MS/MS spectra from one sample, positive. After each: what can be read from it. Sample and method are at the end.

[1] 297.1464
69.034   309 (C4H5O+),
71.049   231 (C4H7O+),
99.044   343 (C5H7O2+),
107.049   709 (C7H7O+),
107.087   222 (C8H11+),
111.082   199 (C7H11O+),
121.066   221,
123.044   285 (C7H7O2+),
131.049   385 (C9H7O+),
133.065   1000 (C9H9O+),
135.081   451 (C9H11O+),
137.060   221 (C8H9O2+),
149.060   237 (C9H9O2+),
163.075   294 (C10H11O2+),
164.079   277,
181.052   195,
199.078   198,
211.076   214 (C14H11O2+ (loss of C5H10O)),
237.094   391,
237.113   222,
263.132   222,
279.137   463 (C19H19O2+ (loss of H2O))
Call: Ion formula probably C19H21O3+. A better scan would help confirm this. Confidence 0.88. It comes off at 2.5 min.
Chance of each structure for C19H20O3 [M+H]+: acerogenin C, O=C1CCCCc2ccc(O)c(c2)Oc2ccc(cc2)CC1: 7% | Acerogenin L, O=C1CCCCc2ccc(cc2)Oc2cc(ccc2O)CC1: 5% | other: 88%

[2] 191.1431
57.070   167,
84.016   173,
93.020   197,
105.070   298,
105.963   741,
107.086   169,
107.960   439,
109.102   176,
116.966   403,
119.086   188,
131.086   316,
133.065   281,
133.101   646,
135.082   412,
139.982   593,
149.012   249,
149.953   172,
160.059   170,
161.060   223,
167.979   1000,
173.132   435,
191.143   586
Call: Likely formula C13H18O ([M+H]+, ion C13H19O+). Much of the strong signal is not assigned to this ion. It comes off at 2.5 min.

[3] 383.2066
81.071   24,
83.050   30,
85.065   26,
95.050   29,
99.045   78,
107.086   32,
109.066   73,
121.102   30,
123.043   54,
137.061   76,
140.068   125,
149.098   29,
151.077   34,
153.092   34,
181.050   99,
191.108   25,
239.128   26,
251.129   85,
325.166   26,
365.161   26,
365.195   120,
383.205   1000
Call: Neutral losses: H2O to 365.195. Low-mass fragments fit 153.092 C9H13O2+, 151.077 C9H11O2+, 121.102 C9H13+, 107.086 C8H11+, 99.045 C5H7O2+, 81.071 C6H9+. No formula scored well. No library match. It comes off at 2.5 min.

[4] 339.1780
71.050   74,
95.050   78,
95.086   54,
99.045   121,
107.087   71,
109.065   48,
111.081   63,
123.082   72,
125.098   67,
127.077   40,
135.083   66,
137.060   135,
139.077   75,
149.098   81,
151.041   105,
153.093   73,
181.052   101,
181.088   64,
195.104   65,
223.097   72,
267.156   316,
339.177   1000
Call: Ion formula probably C18H27O6+. This spectrum alone may not be enough to confirm it. It comes off at 2.5 min.

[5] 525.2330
81.034   40 (C5H5O+),
121.065   40 (C8H9O+),
131.049   53 (C9H7O+),
133.065   221 (C9H9O+),
135.082   32,
137.060   1000 (C8H9O2+),
138.065   89,
145.067   34,
151.075   104 (C9H11O2+),
161.059   36,
163.075   479 (C10H11O2+),
164.079   50,
175.078   52,
181.050   59 (C9H9O4+),
181.089   35,
189.091   67 (C12H13O2+),
203.107   55 (C13H15O2+),
217.086   33,
219.102   62 (C13H15O3+),
295.132   91,
327.158   121 (C20H23O4+),
447.347   38
Call: [M+H]+ of C26H36O11; a weak lead is Secoisolariciresinol monoglucoside, COc1cc(CC(CO)C(COC2OC(CO)C(O)C(O)C2O)Cc2ccc(O)c(OC)c2)ccc1O or something close to it. Confidence 0.51. It comes off at 2.6 min.
Chance of each structure for C26H36O11 [M+H]+: Secoisolariciresinol monoglucoside, COc1cc(CC(CO)C(COC2OC(CO)C(O)C(O)C2O)Cc2ccc(O)c(OC)c2)ccc1O: 27% | other: 73%

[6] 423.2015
105.070   22,
107.049   55 (C7H7O+),
131.049   60 (C9H7O+),
133.065   42 (C9H9O+),
137.060   29,
145.065   26,
151.075   37,
161.060   84 (C10H9O2+),
163.075   162 (C10H11O2+),
164.079   21,
167.070   1000 (C9H11O3+),
168.074   113,
177.091   20,
179.070   24,
181.086   52 (C10H13O3+),
187.075   29,
193.086   202 (C11H13O3+),
194.089   27,
201.091   23,
219.101   23,
233.117   31,
237.112   21
Call: Tentatively 5,5'-Dimethoxysecoisolariciresinol, COc1cc(CC(CO)C(CO)Cc2cc(OC)c(O)c(OC)c2)cc(OC)c1O (C22H30O8, [M+H]+). Class: Dibenzylbutane lignans. Confidence 0.56. It comes off at 2.6 min.
Chance of each structure for C22H30O8 [M+H]+: 5,5'-Dimethoxysecoisolariciresinol, COc1cc(CC(CO)C(CO)Cc2cc(OC)c(O)c(OC)c2)cc(OC)c1O: 56% | COc1cc(CC(O)C(O)CC(O)CCc2cc(OC)c(O)c(OC)c2)ccc1O: 4% | other: 40%

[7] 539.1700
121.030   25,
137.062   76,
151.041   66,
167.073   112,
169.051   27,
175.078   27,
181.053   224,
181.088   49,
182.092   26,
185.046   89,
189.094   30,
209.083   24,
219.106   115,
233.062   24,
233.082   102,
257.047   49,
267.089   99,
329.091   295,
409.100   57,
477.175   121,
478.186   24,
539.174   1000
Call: The ion is C23H32NaO13+. A better scan would help confirm this. It comes off at 2.6 min.

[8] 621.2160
69.045   24,
161.061   24,
167.072   27,
181.049   93 (C9H9O4+),
197.083   31,
203.034   51 (C11H7O4+),
204.079   72,
207.105   16,
210.060   14,
220.034   392,
221.040   39,
260.106   31,
278.118   153,
279.122   20,
329.139   14,
337.093   27 (C16H17O8+),
347.077   20 (C17H15O8+),
365.084   120,
435.312   14,
439.122   20,
593.700   18,
621.216   1000 (precursor)
Call: Likely formula C28H38O14 ([M+Na]+, ion C28H38NaO14+). Confidence 0.89. It comes off at 2.6 min.

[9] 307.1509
59.050   20 (C3H7O+),
71.050   21 (C4H7O+),
83.050   19 (C5H7O+),
85.028   40 (C4H5O2+),
93.071   16 (C7H9+),
95.050   17 (C6H7O+),
95.086   20 (C7H11+),
99.044   37 (C5H7O2+),
103.040   19 (C4H7O3+),
107.087   21 (C8H11+),
109.066   31 (C7H9O+),
123.043   21 (C7H7O2+),
123.082   16 (C8H11O+),
125.098   16,
127.039   26 (C6H7O3+),
181.052   16,
205.125   18,
227.063   19,
245.069   70,
263.080   44,
289.141   44 (C15H22NaO4+ (loss of H2O)),
307.150   1000 (precursor)
Call: Ion formula probably C15H24NaO5+. Confidence 0.68. It comes off at 2.6 min.

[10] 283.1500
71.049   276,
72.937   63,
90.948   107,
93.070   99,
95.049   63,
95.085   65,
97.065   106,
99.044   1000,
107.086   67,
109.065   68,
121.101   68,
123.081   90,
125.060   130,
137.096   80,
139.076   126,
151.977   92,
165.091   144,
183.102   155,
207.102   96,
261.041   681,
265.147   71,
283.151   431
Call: Low-mass fragments fit 121.101 C9H13+, 107.086 C8H11+, 95.085 C7H11+, 93.070 C7H9+. No formula scored well. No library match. It comes off at 2.6 min.

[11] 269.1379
95.085   117 (C7H11+),
97.065   141 (C6H9O+),
99.044   133 (C5H7O2+),
101.060   260 (C5H9O2+),
111.080   148 (C7H11O+),
123.082   125,
125.060   1000 (C7H9O2+),
127.075   258 (C7H11O2+),
139.076   199 (C8H11O2+),
149.096   147 (C10H13O+),
163.112   148 (C11H15O+),
165.070   131 (C13H9+),
183.083   141,
209.117   426 (C12H17O3+ (loss of C2H4O2)),
210.120   222,
211.075   173,
233.117   141 (C14H17O3+ (loss of 2 H2O)),
245.070   233,
246.072   122,
251.127   355 (C14H19O4+ (loss of H2O)),
263.079   123,
269.136   725 (precursor)
Call: Likely formula C14H20O5 ([M+H]+, ion C14H21O5+). Confidence 0.83. It comes off at 2.6 min.

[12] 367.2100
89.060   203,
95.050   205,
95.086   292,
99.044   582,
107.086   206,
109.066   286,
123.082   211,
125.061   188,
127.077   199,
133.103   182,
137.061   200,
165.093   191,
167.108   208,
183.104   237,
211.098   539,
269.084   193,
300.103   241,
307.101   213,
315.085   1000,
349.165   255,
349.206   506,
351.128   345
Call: Low-mass fragments fit 125.061 C7H9O2+, 123.082 C8H11O+, 109.066 C7H9O+, 107.086 C8H11+, 95.086 C7H11+, 95.050 C6H7O+, 89.060 C4H9O2+. No formula scored well. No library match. It comes off at 2.6 min.

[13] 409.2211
93.070   21 (C7H9+),
95.050   70 (C6H7O+),
95.086   22 (C7H11+),
97.065   28 (C6H9O+),
99.045   49 (C5H7O2+),
107.087   51 (C8H11+),
109.065   22 (C7H9O+),
123.045   55 (C7H7O2+),
127.076   27 (C7H11O2+),
135.082   20,
137.061   40 (C8H9O2+),
137.098   23,
153.092   48,
155.072   44,
163.077   24 (C10H11O2+),
167.070   151 (C9H11O3+),
183.068   56,
193.088   21,
209.082   30 (C11H13O4+),
391.211   120 (C20H32NaO6+ (loss of H2O)),
392.216   20,
409.223   1000 (precursor)
Call: Likely formula C20H34O7 ([M+Na]+, ion C20H34NaO7+). A better scan would help confirm this. Confidence 0.81. It comes off at 2.6 min.

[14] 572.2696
163.075   48 (C10H11O2+),
167.070   1000 (C9H11O3+),
168.074   110,
181.086   25,
193.086   111 (C11H13O3+),
211.097   125 (C11H15O4+),
355.153   21,
405.191   42 (C22H29O7+)
Call: [M+NH4]+ of C27H38O12; a weak lead is Ssioriside, COc1cc(CC(CO)C(COC2OCC(O)C(O)C2O)Cc2cc(OC)c(O)c(OC)c2)cc(OC)c1O or something close to it. Confidence 0.64. It comes off at 2.7 min.
Chance of each structure for C27H38O12 [M+NH4]+: Ssioriside, COc1cc(CC(CO)C(COC2OCC(O)C(O)C2O)Cc2cc(OC)c(O)c(OC)c2)cc(OC)c1O: 64% | other: 36%

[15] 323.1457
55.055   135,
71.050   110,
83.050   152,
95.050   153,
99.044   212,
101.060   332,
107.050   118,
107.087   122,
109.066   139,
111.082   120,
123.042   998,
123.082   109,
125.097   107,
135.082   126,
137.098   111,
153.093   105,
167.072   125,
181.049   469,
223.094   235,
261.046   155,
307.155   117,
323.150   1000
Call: Low-mass fragments fit 123.082 C8H11O+, 111.082 C7H11O+, 109.066 C7H9O+, 107.087 C8H11+, 107.050 C7H7O+, 95.050 C6H7O+, 83.050 C5H7O+, 71.050 C4H7O+, 55.055 C4H7+. No formula scored well. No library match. It comes off at 2.7 min.

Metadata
Sample origin: Homo sapiens
Instrument: Q Exactive
Preparation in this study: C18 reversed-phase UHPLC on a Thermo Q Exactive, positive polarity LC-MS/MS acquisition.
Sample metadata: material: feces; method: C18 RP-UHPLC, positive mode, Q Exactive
Data set: ONR HumanStudy
Tags: Sleep
